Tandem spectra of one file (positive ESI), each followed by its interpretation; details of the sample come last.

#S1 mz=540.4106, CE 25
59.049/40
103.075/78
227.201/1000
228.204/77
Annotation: Likely CCCCCCCCCCCC(=O)OCCOCCOCCOCCOCCOCCOCCOC or a close isomer (C27H54O9, [M+NH4]+). Class: Fatty Acyls. (p = 0.71).
Assigned peaks: 59.049 = C3H7O+ | 103.075 = C5H11O2+ | 227.201 = C14H27O2+
Possible structures for C27H54O9 [M+NH4]+ (probability): CCCCCCCCCCCC(=O)OCCOCCOCCOCCOCCOCCOCCOC 71% | none of these 29%

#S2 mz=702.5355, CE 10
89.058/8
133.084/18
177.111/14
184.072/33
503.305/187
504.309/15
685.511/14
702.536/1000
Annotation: Tentative composition C35H76NO12+. (p = 0.64).
Assigned peaks: 503.305 = C22H47O12+ | 685.511 = C35H73O12+ (loss of NH3) | 702.536 = C35H76NO12+ (precursor)
Possible structures for C35H72O12 [M+NH4]+ (probability): CCCCCCCCCCCCCOCCOCCOCCOCCOCCOCCOCCOCCOCCOCCOCCO 13% | CCCCCCCCCCCC(C)OCCOCCOCCOCCOCCOCCOCCOCCOCCOCCOCCO (in silico) 8% | none of these 79%

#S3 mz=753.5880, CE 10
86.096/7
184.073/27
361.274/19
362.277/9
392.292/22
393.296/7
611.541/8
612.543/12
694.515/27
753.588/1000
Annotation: Tentative composition C41H83N2NaO6P+. (p = 0.69).
Assigned peaks: 86.096 = C5H12N+ | 694.515 = C38H74NNaO6P+ (loss of C3H9N) | 753.588 = C41H83N2NaO6P+ (precursor)

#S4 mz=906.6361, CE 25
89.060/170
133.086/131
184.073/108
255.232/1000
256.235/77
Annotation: Likely CCCCCCCCCCCCCC(=O)OCCOCCOCCOCCOCCOCCOCCOCCOCCOCCOCCOCCOCCOCCOCCO or a close isomer (C44H88O17, [M+NH4]+). Class: Fatty Acyls. (p = 0.77).
Assigned peaks: 89.060 = C4H9O2+ | 133.086 = C6H13O3+ | 184.073 = C9H12O4+• | 255.232 = C16H31O2+
Possible structures for C44H88O17 [M+NH4]+ (probability): CCCCCCCCCCCCCC(=O)OCCOCCOCCOCCOCCOCCOCCOCCOCCOCCOCCOCCOCCOCCOCCO 77% | none of these 23%

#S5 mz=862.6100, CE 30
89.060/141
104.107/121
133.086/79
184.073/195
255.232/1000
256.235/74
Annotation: Likely CCCCCCCCCCCCCC(=O)OCCOCCOCCOCCOCCOCCOCCOCCOCCOCCOCCOCCOCCOCCO or a close isomer (C42H84O16, [M+NH4]+). Class: Fatty Acyls. (p = 0.76).
Assigned peaks: 89.060 = C4H9O2+ | 133.086 = C6H13O3+ | 184.073 = C9H12O4+• | 255.232 = C16H31O2+
Possible structures for C42H84O16 [M+NH4]+ (probability): CCCCCCCCCCCCCC(=O)OCCOCCOCCOCCOCCOCCOCCOCCOCCOCCOCCOCCOCCOCCO 76% | none of these 24%

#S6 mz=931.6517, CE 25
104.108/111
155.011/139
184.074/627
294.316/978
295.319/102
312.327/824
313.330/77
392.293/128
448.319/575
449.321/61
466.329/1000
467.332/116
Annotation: Tentative composition C46H97N2O12P2+. (p = 0.55).
Assigned peaks: 104.108 = C5H14NO+ | 155.011 = C3H8O5P+ | 184.074 = C5H15NO4P+ | 294.316 = C20H40N+ | 312.327 = C20H42NO+ | 392.293 = C20H43NO4P+ | 448.319 = C23H47NO5P+ | 466.329 = C23H49NO6P+

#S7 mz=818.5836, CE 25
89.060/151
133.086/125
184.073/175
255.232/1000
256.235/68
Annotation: Likely CCCCCCCCCCCCCC(=O)OCCOCCOCCOCCOCCOCCOCCOCCOCCOCCOCCOCCOCCO or a close isomer (C40H80O15, [M+NH4]+). Class: Fatty Acyls. (p = 0.77).
Assigned peaks: 89.060 = C4H9O2+ | 133.086 = C6H13O3+ | 184.073 = C9H12O4+• | 255.232 = C16H31O2+
Possible structures for C40H80O15 [M+NH4]+ (probability): CCCCCCCCCCCCCC(=O)OCCOCCOCCOCCOCCOCCOCCOCCOCCOCCOCCOCCOCCO 77% | none of these 23%

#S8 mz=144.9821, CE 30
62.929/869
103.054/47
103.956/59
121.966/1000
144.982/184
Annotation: Likely inorganic or metal-containing ion. (p = 0.80).

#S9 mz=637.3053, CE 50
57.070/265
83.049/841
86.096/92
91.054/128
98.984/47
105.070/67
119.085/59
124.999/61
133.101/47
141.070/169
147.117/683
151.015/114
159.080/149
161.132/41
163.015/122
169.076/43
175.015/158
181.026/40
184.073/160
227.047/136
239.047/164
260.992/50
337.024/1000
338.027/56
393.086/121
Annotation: Tentative composition C33H51O8P2+. (p = 0.66).
Assigned peaks: 57.070 = C4H9+ | 83.049 = C5H7O+ | 91.054 = C7H7+ | 98.984 = H4O4P+ | 105.070 = C8H9+ | 119.085 = C9H11+ | 124.999 = C2H6O4P+ | 133.101 = C10H13+ | 141.070 = C11H9+ | 147.117 = C11H15+ | 151.015 = C4H8O4P+ | 159.080 = C11H11O+ | 161.132 = C12H17+ | 163.015 = C5H8O4P+ | 175.015 = C6H8O4P+ | 181.026 = C5H10O5P+ | 184.073 = C9H12O4+• | 227.047 = C10H12O4P+ | 239.047 = C11H12O4P+ | 260.992 = C5H11O8P2+ | 337.024 = C11H15O8P2+ | 393.086 = C15H23O8P2+
Possible structures for C33H50O8P2 [M+H]+ (probability): CC(C)(C)c1ccc(OP2(=O)OCC3(CO2)COP(=O)(Oc2ccc(C(C)(C)C)cc2C(C)(C)C)OC3)c(C(C)(C)C)c1 49% | none of these 51%

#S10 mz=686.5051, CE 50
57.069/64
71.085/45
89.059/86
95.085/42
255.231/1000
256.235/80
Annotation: [M+NH4]+ of C34H68O12; a weak lead is CCCCCCCCCCCCCC(=O)OCCOCCOCCOCCOCCOCCOCCOCCOCCOCCO or something close to it. Class: Fatty Acyls. (p = 0.60).
Assigned peaks: 57.069 = C4H9+ | 71.085 = C5H11+ | 89.059 = C4H9O2+ | 95.085 = C7H11+ | 255.231 = C16H31O2+
Possible structures for C34H68O12 [M+NH4]+ (probability): CCCCCCCCCCCCCC(=O)OCCOCCOCCOCCOCCOCCOCCOCCOCCOCCO 60% | none of these 40%

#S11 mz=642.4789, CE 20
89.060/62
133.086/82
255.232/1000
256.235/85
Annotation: Likely CCCCCCCCCCCCCC(=O)OCCOCCOCCOCCOCCOCCOCCOCCOCCO or a close isomer (C32H64O11, [M+NH4]+). Class: Fatty Acyls. (p = 0.73).
Assigned peaks: 89.060 = C4H9O2+ | 133.086 = C6H13O3+ | 255.232 = C16H31O2+
Possible structures for C32H64O11 [M+NH4]+ (probability): CCCCCCCCCCCCCC(=O)OCCOCCOCCOCCOCCOCCOCCOCCOCCO 73% | none of these 27%

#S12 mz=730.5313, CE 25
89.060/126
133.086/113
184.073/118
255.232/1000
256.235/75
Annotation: Likely CCCCCCCCCCCCCC(=O)OCCOCCOCCOCCOCCOCCOCCOCCOCCOCCOCCO or a close isomer (C36H72O13, [M+NH4]+). Class: Fatty Acyls. (p = 0.75).
Assigned peaks: 89.060 = C4H9O2+ | 133.086 = C6H13O3+ | 184.073 = C9H12O4+• | 255.232 = C16H31O2+
Possible structures for C36H72O13 [M+NH4]+ (probability): CCCCCCCCCCCCCC(=O)OCCOCCOCCOCCOCCOCCOCCOCCOCCOCCOCCO 75% | none of these 25%

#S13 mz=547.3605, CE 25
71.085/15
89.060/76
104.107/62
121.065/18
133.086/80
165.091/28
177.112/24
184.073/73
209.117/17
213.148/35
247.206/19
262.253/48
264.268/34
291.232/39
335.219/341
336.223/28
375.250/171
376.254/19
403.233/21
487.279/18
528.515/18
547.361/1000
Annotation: Tentative composition C30H52NaO7+. (p = 0.53).
Assigned peaks: 71.085 = C5H11+ | 121.065 = C8H9O+ | 165.091 = C10H13O2+ | 184.073 = C9H12O4+• | 209.117 = C12H17O3+ | 213.148 = C12H21O3+ | 247.206 = C17H27O+ | 291.232 = C19H31O2+ | 335.219 = C18H32NaO4+ | 375.250 = C21H36NaO4+ | 547.361 = C30H52NaO7+ (precursor)

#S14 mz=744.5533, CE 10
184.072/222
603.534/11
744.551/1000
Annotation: C41H79NO8P+; most likely C41H78NO8P as [M+H]+. No structure assigned. Class: Glycerophospholipids. (p = 0.85).
Assigned peaks: 184.072 = C5H15NO4P+ | 603.534 = C39H71O4+ | 744.551 = C41H79NO8P+ (precursor)

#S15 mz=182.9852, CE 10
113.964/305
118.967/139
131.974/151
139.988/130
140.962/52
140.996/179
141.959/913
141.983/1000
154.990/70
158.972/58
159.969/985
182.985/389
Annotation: Likely inorganic or metal-containing ion. (p = 0.80).

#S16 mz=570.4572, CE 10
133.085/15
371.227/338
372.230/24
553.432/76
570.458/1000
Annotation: Tentative composition C29H64NO9+. (p = 0.65).
Assigned peaks: 133.085 = C6H13O3+ | 371.227 = C16H35O9+ | 553.432 = C29H61O9+ (loss of NH3) | 570.458 = C29H64NO9+ (precursor)
Possible structures for C29H60O9 [M+NH4]+ (probability): CCCCCCCCCCCC(C)OCCOCCOCCOCCOCCOCCOCCOCCO 26% | CCCCCCCCCCC(CC)OCCOCCOCCOCCOCCOCCOCCOCCO (in silico) 3% | none of these 71%

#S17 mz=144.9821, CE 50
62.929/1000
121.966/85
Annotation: Likely inorganic or metal-containing ion. (p = 0.80).

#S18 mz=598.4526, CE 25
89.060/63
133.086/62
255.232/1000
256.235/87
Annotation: Likely CCCCCCCCCCCCCC(=O)OCCOCCOCCOCCOCCOCCOCCOCCO or a close isomer (C30H60O10, [M+NH4]+). Class: Fatty Acyls. (p = 0.74).
Assigned peaks: 89.060 = C4H9O2+ | 133.086 = C6H13O3+ | 255.232 = C16H31O2+
Possible structures for C30H60O10 [M+NH4]+ (probability): CCCCCCCCCCCCCC(=O)OCCOCCOCCOCCOCCOCCOCCOCCO 74% | none of these 26%

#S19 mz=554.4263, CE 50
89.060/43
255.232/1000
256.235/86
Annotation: [M+NH4]+ of C28H56O9; a weak lead is CCCCCCCCCCCCCC(=O)OCCOCCOCCOCCOCCOCCOCCO or something close to it. (p = 0.69).
Assigned peaks: 89.060 = C4H9O2+ | 255.232 = C16H31O2+
Possible structures for C28H56O9 [M+NH4]+ (probability): CCCCCCCCCCCCCC(=O)OCCOCCOCCOCCOCCOCCOCCO 69% | none of these 31%

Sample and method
Study organism: Homo sapiens
Project: Recurrent unidentified spectra of human plasma (consensus spectra)
